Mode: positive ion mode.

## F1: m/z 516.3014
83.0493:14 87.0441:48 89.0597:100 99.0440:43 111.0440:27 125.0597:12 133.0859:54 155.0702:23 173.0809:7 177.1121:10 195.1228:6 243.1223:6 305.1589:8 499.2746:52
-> Tentative composition C22H46NO12+. Estimated probability 0.69. Observed at 2.6 min.
Possible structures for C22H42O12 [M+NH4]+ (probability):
OCCOCCOCCOCCOC1COC2C(OCCOCCOCCOCCO)COC12, p=0.28
O=C(CCCCC(=O)OCCOCCOCCOCCO)OCCOCCOCCOCCO, p=0.06
OCCOCCOCCOCCOCCOC1COC2C(OCCOCCOCCO)COC12 (in silico), p=0.03
not listed, p=0.63
Peak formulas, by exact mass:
83.0493 = C5H7O+
87.0441 = C4H7O2+
89.0597 = C4H9O2+
99.0440 = C5H7O2+
111.0440 = C6H7O2+
125.0597 = C7H9O2+
133.0859 = C6H13O3+
155.0702 = C8H11O3+
173.0809 = C8H13O4+
177.1121 = C8H17O4+
195.1228 = C8H19O5+
243.1223 = C12H19O5+
499.2746 = C22H43O12+ (NH3 lost)

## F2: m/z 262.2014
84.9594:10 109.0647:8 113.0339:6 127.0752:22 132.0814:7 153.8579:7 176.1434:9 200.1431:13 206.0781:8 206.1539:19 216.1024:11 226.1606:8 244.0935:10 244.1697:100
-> Tentative composition C13H28NO4+. A better scan would help confirm this. Observed at 2.7 min.

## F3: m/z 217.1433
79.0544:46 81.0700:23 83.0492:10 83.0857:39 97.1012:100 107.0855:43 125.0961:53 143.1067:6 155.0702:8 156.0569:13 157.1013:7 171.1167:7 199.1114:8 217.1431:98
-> A weak lead: MG 8:0;O, C11H22O5, [M+H-H2O]+. Estimated probability 0.70. Observed at 2.7 min.
Peak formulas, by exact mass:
79.0544 = C6H7+
81.0700 = C6H9+
83.0492 = C5H7O+
83.0857 = C6H11+
97.1012 = C7H13+
107.0855 = C8H11+
125.0961 = C8H13O+ (C3H8O3 lost)
143.1067 = C8H15O2+ (C3H6O2 lost)
155.0702 = C8H11O3+ (C3H10O lost)
217.1431 = precursor

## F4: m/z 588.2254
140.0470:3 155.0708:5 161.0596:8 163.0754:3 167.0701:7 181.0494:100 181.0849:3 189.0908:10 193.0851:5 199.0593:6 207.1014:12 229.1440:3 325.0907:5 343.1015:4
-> Tentative composition C26H38NO14+. A better scan would help confirm this. Estimated probability 0.67. Observed at 2.7 min.
Peak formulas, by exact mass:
155.0708 = C8H11O3+
161.0596 = C10H9O2+
167.0701 = C9H11O3+
181.0494 = C9H9O4+
189.0908 = C12H13O2+
193.0851 = C11H13O3+
199.0593 = C9H11O5+
207.1014 = C12H15O3+
325.0907 = C15H17O8+

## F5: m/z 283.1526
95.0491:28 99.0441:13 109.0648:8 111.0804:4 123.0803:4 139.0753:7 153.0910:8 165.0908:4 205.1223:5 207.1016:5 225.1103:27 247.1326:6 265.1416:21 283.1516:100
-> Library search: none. No formula scored well. Losses from the precursor: H2O to 265.1416, 2 H2O to 247.1326. Small ions: 123.0803 C8H11O+, 111.0804 C7H11O+, 109.0648 C7H9O+, 99.0441 C5H7O2+, 95.0491 C6H7O+. Observed at 2.7 min.

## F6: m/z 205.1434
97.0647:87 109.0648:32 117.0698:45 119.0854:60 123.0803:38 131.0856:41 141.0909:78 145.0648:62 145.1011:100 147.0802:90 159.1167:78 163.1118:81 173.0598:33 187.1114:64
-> C10H21O4+; most likely C10H20O4 as [M+H]+. No structure assigned. Observed at 2.7 min.

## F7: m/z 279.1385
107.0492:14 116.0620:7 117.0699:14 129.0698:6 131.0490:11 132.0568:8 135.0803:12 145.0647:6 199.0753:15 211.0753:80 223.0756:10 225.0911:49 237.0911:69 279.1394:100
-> C19H19O2+; most likely C19H18O2 as [M+H]+. No structure assigned. Estimated probability 0.89. Observed at 2.7 min.
Possible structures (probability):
Oc1ccc2cc1Oc1ccc(cc1)CCC=CC=CC2 as [M+H]+, p=0.30
Oc1ccc2cc1Oc1ccc(cc1)CCC=CC(O)CC2 as [M+H-H2O]+, p=0.05
not listed, p=0.65
Peak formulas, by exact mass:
107.0492 = C7H7O+
117.0699 = C9H9+
129.0698 = C10H9+
131.0490 = C9H7O+
135.0803 = C9H11O+
145.0647 = C10H9O+
199.0753 = C13H11O2+ (C6H8 lost)
211.0753 = C14H11O2+ (C5H8 lost)
223.0756 = C15H11O2+ (C4H8 lost)
225.0911 = C15H13O2+ (C4H6 lost)
237.0911 = C16H13O2+ (C3H6 lost)
279.1394 = precursor

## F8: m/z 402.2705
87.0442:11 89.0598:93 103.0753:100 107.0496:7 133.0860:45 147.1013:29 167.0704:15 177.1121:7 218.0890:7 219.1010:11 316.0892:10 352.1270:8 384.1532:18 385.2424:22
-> [M+NH4]+ of C17H36O9, probably COCCOCCOCCOCCOCCOCCOCCOCCO. Class: Organooxygen compounds. Estimated probability 0.74. Observed at 2.8 min.
Possible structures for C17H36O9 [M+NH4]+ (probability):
COCCOCCOCCOCCOCCOCCOCCOCCO, p=0.74
not listed, p=0.26
Peak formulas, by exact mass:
87.0442 = C4H7O2+
89.0598 = C4H9O2+
103.0753 = C5H11O2+ from *CCOCCOC
107.0496 = C7H7O+
133.0860 = C6H13O3+
147.1013 = C7H15O3+ from *CCOCCOCCOC
167.0704 = C9H11O3+
177.1121 = C8H17O4+
219.1010 = C13H15O3+
385.2424 = C17H37O9+ (NH3 lost)

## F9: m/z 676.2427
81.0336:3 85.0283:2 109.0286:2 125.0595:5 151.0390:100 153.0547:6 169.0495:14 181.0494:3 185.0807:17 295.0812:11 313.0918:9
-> C29H42NO17+; most likely C29H38O17 as [M+NH4]+. No structure assigned. Estimated probability 0.89. Observed at 2.8 min.
Peak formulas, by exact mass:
125.0595 = C7H9O2+
151.0390 = C8H7O3+
153.0547 = C8H9O3+
169.0495 = C8H9O4+
185.0807 = C9H13O4+
295.0812 = C14H15O7+
313.0918 = C14H17O8+

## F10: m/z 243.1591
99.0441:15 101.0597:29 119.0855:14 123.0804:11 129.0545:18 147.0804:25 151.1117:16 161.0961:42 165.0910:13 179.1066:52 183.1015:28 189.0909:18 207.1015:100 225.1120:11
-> C13H23O4+; most likely C13H22O4 as [M+H]+. No structure assigned. Estimated probability 0.86. Observed at 2.8 min.
Peak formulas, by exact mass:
99.0441 = C5H7O2+
101.0597 = C5H9O2+
119.0855 = C9H11+
123.0804 = C8H11O+
129.0545 = C6H9O3+
147.0804 = C10H11O+ (C3H12O3 lost)
151.1117 = C10H15O+ (C3H8O3 lost)
161.0961 = C11H13O+ (C2H10O3 lost)
165.0910 = C10H13O2+ (C3H10O2 lost)
179.1066 = C11H15O2+ (C2H8O2 lost)
183.1015 = C10H15O3+ (C3H8O lost)

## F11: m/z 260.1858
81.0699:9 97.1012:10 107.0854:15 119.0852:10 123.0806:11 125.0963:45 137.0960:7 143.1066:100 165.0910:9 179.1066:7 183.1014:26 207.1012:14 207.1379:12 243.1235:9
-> C13H26NO4+; most likely C13H22O4 as [M+NH4]+. No structure assigned. Estimated probability 0.89. Observed at 2.8 min.
Peak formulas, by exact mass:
81.0699 = C6H9+
97.1012 = C7H13+
107.0854 = C8H11+
119.0852 = C9H11+
123.0806 = C8H11O+
125.0963 = C8H13O+
137.0960 = C9H13O+
143.1066 = C8H15O2+
165.0910 = C10H13O2+ (C3H13NO2 lost)
179.1066 = C11H15O2+ (C2H11NO2 lost)
183.1014 = C10H15O3+ (C3H11NO lost)
207.1379 = C13H19O2+ (2 H2O + NH3 lost)

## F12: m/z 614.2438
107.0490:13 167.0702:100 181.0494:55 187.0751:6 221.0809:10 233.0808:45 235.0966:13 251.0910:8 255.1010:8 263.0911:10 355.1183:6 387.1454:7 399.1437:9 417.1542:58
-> [M+NH4]+ of C28H36O14; a weak lead is COc1cc(C(=O)C2COC(c3cc(OC)c(OC4OC(CO)C(O)C(O)C4O)c(OC)c3)C2CO)cc(OC)c1O or something close to it. Estimated probability 0.52. Observed at 2.9 min.
Peak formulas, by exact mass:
107.0490 = C7H7O+
167.0702 = C9H11O3+
181.0494 = C9H9O4+
187.0751 = C12H11O2+
221.0809 = C12H13O4+
233.0808 = C13H13O4+
235.0966 = C13H15O4+
251.0910 = C13H15O5+
255.1010 = C16H15O3+
263.0911 = C14H15O5+
417.1542 = C22H25O8+

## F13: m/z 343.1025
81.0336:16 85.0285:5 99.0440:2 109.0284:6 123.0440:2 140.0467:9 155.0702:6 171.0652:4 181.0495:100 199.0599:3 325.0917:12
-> [M+H-H2O]+ of C15H20O10; a weak lead is COc1cc(C(=O)OCC2OC(O)C(O)C(O)C2O)cc(OC)c1O or something close to it. Class: Tannins. Estimated probability 0.59. Observed at 2.9 min.
Possible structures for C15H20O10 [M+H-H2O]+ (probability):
COc1cc(C(=O)OCC2OC(O)C(O)C(O)C2O)cc(OC)c1O, p=0.59
Benzoic acid + 1O, 2MeO, O-Hex, COc1cc(C(=O)OC2OC(CO)C(O)C(O)C2O)cc(OC)c1O, p=0.05
not listed, p=0.36
Peak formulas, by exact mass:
81.0336 = C5H5O+
85.0285 = C4H5O2+
109.0284 = C6H5O2+
155.0702 = C8H11O3+
181.0495 = C9H9O4+
325.0917 = C15H17O8+ (H2O lost)

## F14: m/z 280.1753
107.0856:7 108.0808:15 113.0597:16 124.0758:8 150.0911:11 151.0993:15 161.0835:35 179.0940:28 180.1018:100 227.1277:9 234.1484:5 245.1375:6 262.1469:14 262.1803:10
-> Tentative composition C12H26NO6+. Estimated probability 0.84. Observed at 3.0 min.
Peak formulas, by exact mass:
107.0856 = C8H11+
113.0597 = C6H9O2+
150.0911 = C9H12NO+
151.0993 = C9H13NO+•
161.0835 = C10H11NO+•
179.0940 = C10H13NO2+•
180.1018 = C10H14NO2+
227.1277 = C12H19O4+ (2 H2O + NH3 lost)
245.1375 = C12H21O5+ (H2O + NH3 lost)

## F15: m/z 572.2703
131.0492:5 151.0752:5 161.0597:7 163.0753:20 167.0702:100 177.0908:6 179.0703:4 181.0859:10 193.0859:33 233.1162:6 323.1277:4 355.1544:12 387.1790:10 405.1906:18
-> [M+NH4]+ of C27H38O12; a weak lead is Ssioriside, COc1cc(CC(CO)C(COC2OCC(O)C(O)C2O)Cc2cc(OC)c(O)c(OC)c2)cc(OC)c1O or something close to it. Estimated probability 0.69. Observed at 3.0 min.
Possible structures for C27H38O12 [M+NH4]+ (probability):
Ssioriside, COc1cc(CC(CO)C(COC2OCC(O)C(O)C2O)Cc2cc(OC)c(O)c(OC)c2)cc(OC)c1O, p=0.69
not listed, p=0.31
Peak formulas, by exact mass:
131.0492 = C9H7O+
151.0752 = C9H11O2+
161.0597 = C10H9O2+
163.0753 = C10H11O2+
167.0702 = C9H11O3+
177.0908 = C11H13O2+
181.0859 = C10H13O3+
193.0859 = C11H13O3+
233.1162 = C14H17O3+
405.1906 = C22H29O7+

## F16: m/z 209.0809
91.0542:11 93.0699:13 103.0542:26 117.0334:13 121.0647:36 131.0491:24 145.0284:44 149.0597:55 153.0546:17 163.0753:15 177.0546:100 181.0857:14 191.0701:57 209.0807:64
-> [M+H]+ of C11H12O4; best candidate, uncertain: Sinapaldehyde, COc1cc(C=CC=O)cc(OC)c1O. Estimated probability 0.64. Observed at 3.1 min.
Possible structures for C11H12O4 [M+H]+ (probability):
Sinapaldehyde, COc1cc(C=CC=O)cc(OC)c1O, p=0.64
6,8-dimethoxy-2H-chromen-7-ol, COc1cc2c(c(OC)c1O)OCC=C2, p=0.05
C=CCC1=CC(=O)C(OC)=C(OC)C1=O (in silico), p=0.03
not listed, p=0.28
Peak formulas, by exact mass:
91.0542 = C7H7+
93.0699 = C7H9+
103.0542 = C8H7+
117.0334 = C8H5O+ (C3H8O3 lost)
121.0647 = C8H9O+ (C3H4O3 lost)
131.0491 = C9H7O+ (C2H6O3 lost)
145.0284 = C9H5O2+ (C2H8O2 lost)
149.0597 = C9H9O2+ (C2H4O2 lost)
153.0546 = C8H9O3+ (C3H4O lost)
163.0753 = C10H11O2+ (CH2O2 lost)
177.0546 = C10H9O3+ (CH4O lost)
181.0857 = C10H13O3+ (CO lost)
191.0701 = C11H11O3+ (H2O lost)
209.0807 = precursor

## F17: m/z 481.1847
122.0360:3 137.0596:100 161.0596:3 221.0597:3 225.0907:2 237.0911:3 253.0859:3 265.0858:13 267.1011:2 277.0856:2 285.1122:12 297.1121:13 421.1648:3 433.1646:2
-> Tentative composition C27H29O8+. Estimated probability 0.86. Observed at 3.1 min.
Peak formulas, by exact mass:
137.0596 = C8H9O2+
265.0858 = C17H13O3+
285.1122 = C17H17O4+
297.1121 = C18H17O4+

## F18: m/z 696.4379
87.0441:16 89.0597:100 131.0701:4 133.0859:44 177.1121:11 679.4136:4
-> [M+NH4]+ of C30H62O16, probably HO-PEG15-OH, OCCOCCOCCOCCOCCOCCOCCOCCOCCOCCOCCOCCOCCOCCOCCO. Class: Organooxygen compounds. Estimated probability 0.89. Observed at 3.1 min.
Possible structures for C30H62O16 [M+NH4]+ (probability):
HO-PEG15-OH, OCCOCCOCCOCCOCCOCCOCCOCCOCCOCCOCCOCCOCCOCCOCCO, p=0.89
not listed, p=0.11
Peak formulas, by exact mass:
87.0441 = C4H7O2+
89.0597 = C4H9O2+ from *CCOCCO
133.0859 = C6H13O3+ from *CCOCCOCCO
177.1121 = C8H17O4+ from *CCOCCOCCOCCO

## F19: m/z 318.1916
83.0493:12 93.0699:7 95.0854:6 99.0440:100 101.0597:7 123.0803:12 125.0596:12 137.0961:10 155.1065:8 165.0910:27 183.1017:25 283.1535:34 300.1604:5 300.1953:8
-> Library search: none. Formula candidates: C15H28NO6+, score 0.52. If C15H28NO6+: assigned ions: 283.1535 C15H23O5+, 183.1017 C10H15O3+, 165.0910 C10H13O2+, 155.1065 C9H15O2+, 137.0961 C9H13O+, 125.0596 C7H9O2+, 123.0803 C8H11O+, 101.0597 C5H9O2+, 99.0440 C5H7O2+, 95.0854 C7H11+, 93.0699 C7H9+, 83.0493 C5H7O+. Losses from the precursor: H2O + NH3 to 283.1535. Observed at 3.1 min.

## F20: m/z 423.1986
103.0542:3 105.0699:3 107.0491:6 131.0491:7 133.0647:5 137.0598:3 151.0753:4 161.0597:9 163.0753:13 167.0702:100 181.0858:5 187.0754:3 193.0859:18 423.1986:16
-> [M+H]+ of C22H30O8; best candidate, uncertain: 5,5'-Dimethoxysecoisolariciresinol, COc1cc(CC(CO)C(CO)Cc2cc(OC)c(O)c(OC)c2)cc(OC)c1O. Class: Dibenzylbutane lignans. Estimated probability 0.56. Observed at 3.1 min.
Possible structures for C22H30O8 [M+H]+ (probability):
5,5'-Dimethoxysecoisolariciresinol, COc1cc(CC(CO)C(CO)Cc2cc(OC)c(O)c(OC)c2)cc(OC)c1O, p=0.56
COc1cc(CC(O)C(O)CC(O)CCc2cc(OC)c(O)c(OC)c2)ccc1O, p=0.04
not listed, p=0.40
Peak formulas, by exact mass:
107.0491 = C7H7O+
131.0491 = C9H7O+
133.0647 = C9H9O+
161.0597 = C10H9O2+
163.0753 = C10H11O2+
167.0702 = C9H11O3+
181.0858 = C10H13O3+
193.0859 = C11H13O3+
423.1986 = precursor

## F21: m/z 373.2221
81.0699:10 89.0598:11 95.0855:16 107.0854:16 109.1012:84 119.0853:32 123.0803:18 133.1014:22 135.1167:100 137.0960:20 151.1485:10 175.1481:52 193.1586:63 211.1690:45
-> C19H33O7+; most likely C19H32O7 as [M+H]+. No structure assigned. Class: Fatty Acyls. Estimated probability 0.96. Observed at 3.1 min.
Possible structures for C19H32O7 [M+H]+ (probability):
CC1=CC(=O)CC(C)(C)C1CCC(C)OC1OC(CO)C(O)C(O)C1O, p=0.12
not listed, p=0.88
Peak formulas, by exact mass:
81.0699 = C6H9+
89.0598 = C4H9O2+
95.0855 = C7H11+
107.0854 = C8H11+
109.1012 = C8H13+
119.0853 = C9H11+
123.0803 = C8H11O+
133.1014 = C10H13+
135.1167 = C10H15+
137.0960 = C9H13O+
151.1485 = C11H19+
175.1481 = C13H19+
193.1586 = C13H21O+
211.1690 = C13H23O2+

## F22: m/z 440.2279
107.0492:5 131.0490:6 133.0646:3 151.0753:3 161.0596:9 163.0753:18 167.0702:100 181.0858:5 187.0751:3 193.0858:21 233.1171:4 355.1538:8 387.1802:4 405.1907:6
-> [M+NH4]+ of C22H30O8; best candidate, uncertain: 5,5'-Dimethoxysecoisolariciresinol, COc1cc(CC(CO)C(CO)Cc2cc(OC)c(O)c(OC)c2)cc(OC)c1O. Class: Dibenzylbutane lignans. Estimated probability 0.54. Observed at 3.1 min.
Possible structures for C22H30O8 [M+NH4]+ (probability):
5,5'-Dimethoxysecoisolariciresinol, COc1cc(CC(CO)C(CO)Cc2cc(OC)c(O)c(OC)c2)cc(OC)c1O, p=0.54
not listed, p=0.46
Peak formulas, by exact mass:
107.0492 = C7H7O+
131.0490 = C9H7O+
161.0596 = C10H9O2+
163.0753 = C10H11O2+
167.0702 = C9H11O3+
181.0858 = C10H13O3+
193.0858 = C11H13O3+
355.1538 = C21H23O5+ (CH11NO3 lost)
405.1907 = C22H29O7+ (H2O + NH3 lost)

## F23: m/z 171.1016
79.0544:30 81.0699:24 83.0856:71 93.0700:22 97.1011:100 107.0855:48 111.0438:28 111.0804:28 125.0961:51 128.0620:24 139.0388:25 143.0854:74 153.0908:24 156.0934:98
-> C9H15O3+; most likely C9H14O3 as [M+H]+. No structure assigned. Estimated probability 0.75. Observed at 3.1 min.
Peak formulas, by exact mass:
79.0544 = C6H7+ (C3H8O3 lost)
81.0699 = C6H9+ (C3H6O3 lost)
83.0856 = C6H11+ (C3H4O3 lost)
93.0700 = C7H9+ (C2H6O3 lost)
97.1011 = C7H13+ (C2H2O3 lost)
107.0855 = C8H11+ (CH2O2 + H2O lost)
111.0438 = C6H7O2+ (C3H8O lost)
111.0804 = C7H11O+ (C2H4O2 lost)
125.0961 = C8H13O+ (CH2O2 lost)
153.0908 = C9H13O2+ (H2O lost)

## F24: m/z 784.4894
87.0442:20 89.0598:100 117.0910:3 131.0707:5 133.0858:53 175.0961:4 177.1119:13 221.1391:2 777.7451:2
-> [M+NH4]+ of C34H70O18, probably HO-PEG17-OH, OCCOCCOCCOCCOCCOCCOCCOCCOCCOCCOCCOCCOCCOCCOCCOCCOCCO. Class: Organooxygen compounds. Estimated probability 0.87. Observed at 3.2 min.
Possible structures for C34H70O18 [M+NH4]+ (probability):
HO-PEG17-OH, OCCOCCOCCOCCOCCOCCOCCOCCOCCOCCOCCOCCOCCOCCOCCOCCOCCO, p=0.87
not listed, p=0.13
Peak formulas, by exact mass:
87.0442 = C4H7O2+
89.0598 = C4H9O2+ from *CCOCCO
131.0707 = C6H11O3+
133.0858 = C6H13O3+ from *CCOCCOCCO
177.1119 = C8H17O4+ from *CCOCCOCCOCCO

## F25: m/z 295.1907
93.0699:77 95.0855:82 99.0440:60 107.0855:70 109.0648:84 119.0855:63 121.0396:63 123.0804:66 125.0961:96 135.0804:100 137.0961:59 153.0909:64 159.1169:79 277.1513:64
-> C17H27O4+; most likely C17H26O4 as [M+H]+. No structure assigned. Estimated probability 0.79. Observed at 3.2 min.
Peak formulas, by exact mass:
93.0699 = C7H9+
95.0855 = C7H11+
99.0440 = C5H7O2+
107.0855 = C8H11+
109.0648 = C7H9O+
119.0855 = C9H11+
123.0804 = C8H11O+
125.0961 = C8H13O+
135.0804 = C9H11O+
137.0961 = C9H13O+
153.0909 = C9H13O2+
159.1169 = C12H15+

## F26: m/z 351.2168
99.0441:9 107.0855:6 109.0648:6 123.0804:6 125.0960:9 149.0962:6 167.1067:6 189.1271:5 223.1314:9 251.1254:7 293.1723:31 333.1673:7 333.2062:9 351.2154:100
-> The ion is C20H31O5+. Estimated probability 1.00. Observed at 3.2 min.
Peak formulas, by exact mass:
99.0441 = C5H7O2+
107.0855 = C8H11+
109.0648 = C7H9O+
123.0804 = C8H11O+
125.0960 = C8H13O+
149.0962 = C10H13O+
167.1067 = C10H15O2+
189.1271 = C13H17O+
333.2062 = C20H29O4+ (H2O lost)
351.2154 = precursor

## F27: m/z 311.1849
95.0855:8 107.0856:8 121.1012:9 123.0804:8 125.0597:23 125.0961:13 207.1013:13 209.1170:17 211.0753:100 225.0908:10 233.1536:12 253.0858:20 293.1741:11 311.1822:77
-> Reads as calcium adduct ion (CaC11H31N2O5+). Estimated probability 0.59. Observed at 3.2 min.

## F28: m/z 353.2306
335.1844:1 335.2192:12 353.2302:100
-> Tentative composition C18H34NaO5+. A better scan would help confirm this. Estimated probability 0.89. Observed at 3.2 min.
Peak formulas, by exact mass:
335.2192 = C18H32NaO4+ (H2O lost)
353.2302 = precursor

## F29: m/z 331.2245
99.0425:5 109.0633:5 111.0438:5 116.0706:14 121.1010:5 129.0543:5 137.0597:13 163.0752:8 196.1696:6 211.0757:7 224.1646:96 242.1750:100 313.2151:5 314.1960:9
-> Tentative composition C16H31N2O5+. Estimated probability 0.72. Observed at 3.2 min.
Peak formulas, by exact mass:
111.0438 = C6H7O2+
116.0706 = C5H10NO2+
121.1010 = C9H13+
129.0543 = C6H9O3+
137.0597 = C8H9O2+
163.0752 = C10H11O2+
196.1696 = C12H22NO+
224.1646 = C13H22NO2+
242.1750 = C13H24NO3+ (C3H7NO2 lost)
314.1960 = C16H28NO5+ (NH3 lost)

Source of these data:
Source given for the study: Homo sapiens
Instrument: Q Exactive
Sample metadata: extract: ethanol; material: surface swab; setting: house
Project: Homechem LCMS data
Keywords: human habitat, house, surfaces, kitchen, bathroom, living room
